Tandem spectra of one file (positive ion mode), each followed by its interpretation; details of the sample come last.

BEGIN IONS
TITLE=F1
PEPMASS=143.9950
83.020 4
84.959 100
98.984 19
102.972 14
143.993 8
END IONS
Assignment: Likely inorganic or metal-containing ion. This scan alone may not settle the call. Estimated probability 0.76. Observed at 0.2 min.

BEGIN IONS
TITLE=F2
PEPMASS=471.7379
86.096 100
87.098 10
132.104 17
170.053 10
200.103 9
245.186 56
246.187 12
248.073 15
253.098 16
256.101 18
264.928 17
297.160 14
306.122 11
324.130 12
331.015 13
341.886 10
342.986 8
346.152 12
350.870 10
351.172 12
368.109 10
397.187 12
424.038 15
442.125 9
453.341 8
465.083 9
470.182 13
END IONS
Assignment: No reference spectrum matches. No confident formula. Small ions: 132.104 C6H14NO2+, 86.096 C5H12N+. Commonly read as 86.096 (leucine or isoleucine immonium), though other structures fit. Observed at 2.7 min.

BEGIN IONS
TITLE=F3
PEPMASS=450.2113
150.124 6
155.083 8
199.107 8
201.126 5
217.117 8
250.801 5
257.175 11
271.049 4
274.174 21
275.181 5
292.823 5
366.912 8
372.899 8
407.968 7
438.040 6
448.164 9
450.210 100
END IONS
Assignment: Ion formula probably C23H32NO8+. This scan alone may not settle the call. Observed at 2.3 min.

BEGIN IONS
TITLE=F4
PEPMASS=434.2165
114.042 1
175.040 1
199.109 3
200.111 1
201.126 4 C14H17O+
257.848 1
258.184 29 C17H24NO+
259.185 10
260.196 1
312.774 1
355.816 1
374.400 1
374.957 1
420.676 1
434.216 100 C23H32NO7+ precursor
END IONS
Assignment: Ion formula probably C23H32NO7+. This scan alone may not settle the call. Estimated probability 0.74. Observed at 2.2 min.
Candidates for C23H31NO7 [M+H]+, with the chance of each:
- dextrorphan O-glucuronide, CN1CCC23CCCCC2C1Cc1ccc(OC2OC(C(=O)O)C(O)C(O)C2O)cc13 24%
- CN1CCC23CCC1CC2CCc1ccc(OC2OC(C(=O)O)C(O)C(O)C2O)cc13 3%
- none of these 73%

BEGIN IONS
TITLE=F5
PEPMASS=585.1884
146.006 11
160.058 11
199.018 5
203.056 7
212.997 8 C3H5N2O9+
222.001 6
234.983 6 C5H3N2O9+
240.011 7
247.087 9
249.802 9
252.970 8
264.950 5
274.994 6
293.098 100 C10H17N2O8+
294.100 23
295.106 8
301.946 7
315.068 7
316.094 10
331.046 6
337.058 6 C8H17O14+
345.993 8 C7H8NO15+
346.954 6
353.037 9 C11H13O13+
356.884 9
359.034 12 C7H11N4O13+
368.992 8 C10H9O15+
381.023 54 C7H13N2O16+
381.909 6
396.986 7 C11H9O16+
417.012 9
422.966 8
470.913 6
494.950 9
506.930 9
583.131 8
END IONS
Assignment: Composition C20H33N4O16+; not identified further. This scan alone may not settle the call. Estimated probability 0.96. Observed at 0.4 min.

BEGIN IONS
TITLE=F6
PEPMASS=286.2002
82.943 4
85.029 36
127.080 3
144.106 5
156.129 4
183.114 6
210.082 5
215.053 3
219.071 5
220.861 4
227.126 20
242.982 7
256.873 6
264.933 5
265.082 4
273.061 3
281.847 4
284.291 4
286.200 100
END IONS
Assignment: Composition C15H28NO4+; not identified further. Observed at 2.9 min.

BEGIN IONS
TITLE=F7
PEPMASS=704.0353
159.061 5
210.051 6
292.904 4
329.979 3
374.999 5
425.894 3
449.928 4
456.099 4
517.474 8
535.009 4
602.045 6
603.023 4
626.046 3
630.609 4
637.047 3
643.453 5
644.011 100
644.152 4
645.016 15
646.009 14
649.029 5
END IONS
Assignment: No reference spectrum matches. Formula candidates: C18H21F3N3O21S+, score 0.50; C19H22F3NO22P+, score 0.50. Neutral losses: C2H4O2 to 644.011. Observed at 0.7 min.

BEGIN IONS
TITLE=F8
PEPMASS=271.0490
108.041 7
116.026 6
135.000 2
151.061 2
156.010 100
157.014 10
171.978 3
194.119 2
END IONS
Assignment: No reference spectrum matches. Formula candidates: C9H11N4O4S+, score 0.40. Observed at 2.5 min.

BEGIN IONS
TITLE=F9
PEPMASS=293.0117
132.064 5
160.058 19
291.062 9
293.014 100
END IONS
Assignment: Composition C9H10N4NaO2S2+; not identified further. Another ion of the same compound would help confirm this. Observed at 2.5 min.

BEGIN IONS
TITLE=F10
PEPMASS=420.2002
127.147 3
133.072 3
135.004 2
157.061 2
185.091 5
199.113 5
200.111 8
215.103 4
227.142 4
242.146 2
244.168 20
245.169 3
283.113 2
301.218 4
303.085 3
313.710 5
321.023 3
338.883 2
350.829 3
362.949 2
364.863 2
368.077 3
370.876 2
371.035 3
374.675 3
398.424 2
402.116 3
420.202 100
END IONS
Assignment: Ion formula probably C22H30NO7+. Observed at 2.2 min.

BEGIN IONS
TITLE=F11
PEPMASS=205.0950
118.067 1
132.079 2
142.062 1
143.073 1
144.079 3
146.058 13 C9H8NO+
159.091 4
170.058 3
188.069 100 C11H10NO2+
189.071 5
205.095 11 C11H13N2O2+ precursor
END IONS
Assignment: Likely Tryptophan, NC(Cc1c[nH]c2ccccc12)C(=O)O (C11H12N2O2, [M+H]+). Likely class: Indoles and derivatives. Estimated probability 0.83. Observed at 1.3 min.
Candidates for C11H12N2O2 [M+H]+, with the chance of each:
- Tryptophan, NC(Cc1c[nH]c2ccccc12)C(=O)O 83%
- none of these 17%

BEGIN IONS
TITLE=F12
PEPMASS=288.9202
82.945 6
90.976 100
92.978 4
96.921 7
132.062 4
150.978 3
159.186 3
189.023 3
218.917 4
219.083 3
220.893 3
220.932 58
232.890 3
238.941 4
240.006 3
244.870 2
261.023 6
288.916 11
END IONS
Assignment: Likely inorganic or metal-containing ion. Estimated probability 0.80. Observed at 0.2 min.

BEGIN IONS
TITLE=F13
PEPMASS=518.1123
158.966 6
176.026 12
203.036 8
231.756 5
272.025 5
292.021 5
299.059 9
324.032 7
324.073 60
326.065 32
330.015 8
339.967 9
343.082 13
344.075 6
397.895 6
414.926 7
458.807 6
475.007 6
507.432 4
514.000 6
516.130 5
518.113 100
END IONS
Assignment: Tentatively 1-hydroxymidazolam beta-glucuronide, O=C(O)C1OC(OCc2ncc3n2-c2ccc(Cl)cc2C(c2ccccc2F)=NC3)C(O)C(O)C1O or a related isomer (C24H21ClFN3O7, [M+H]+). Likely class: Benzodiazepines. Estimated probability 0.57. Observed at 2.8 min.
Candidates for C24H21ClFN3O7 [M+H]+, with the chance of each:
- 1-hydroxymidazolam beta-glucuronide, O=C(O)C1OC(OCc2ncc3n2-c2ccc(Cl)cc2C(c2ccccc2F)=NC3)C(O)C(O)C1O 57%
- none of these 43%

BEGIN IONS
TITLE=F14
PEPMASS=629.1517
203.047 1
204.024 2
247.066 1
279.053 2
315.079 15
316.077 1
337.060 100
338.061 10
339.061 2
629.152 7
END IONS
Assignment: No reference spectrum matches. Formula candidates: C30H29O15+, score 0.44. Observed at 0.3 min.

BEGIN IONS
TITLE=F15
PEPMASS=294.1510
86.059 1
88.038 1
132.064 27 C5H10NO3+
133.067 1
134.045 2
160.059 100 C6H10NO4+
161.063 7
162.065 2
230.138 2
247.091 4
248.095 1
258.132 1
276.142 9 C12H22NO6+
END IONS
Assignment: C12H24NO7+; most likely C12H23NO7 as [M+H]+. No structure assigned. Likely class: Carboxylic acids and derivatives. Estimated probability 0.77. Observed at 0.5 min.

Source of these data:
Organism: Homo sapiens
Mass spectrometer: maXis
Preparation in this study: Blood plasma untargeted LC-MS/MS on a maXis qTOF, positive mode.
This injection: material: blood plasma; time: 240 min after dosing; treatment: probe drugs (omeprazole, dextromethorphan, caffeine, midazolam); method: LC-MS/MS positive mode maXis; clinical group: after antibiotics
Title: INN - Drug Metabolism Blood
MassIVE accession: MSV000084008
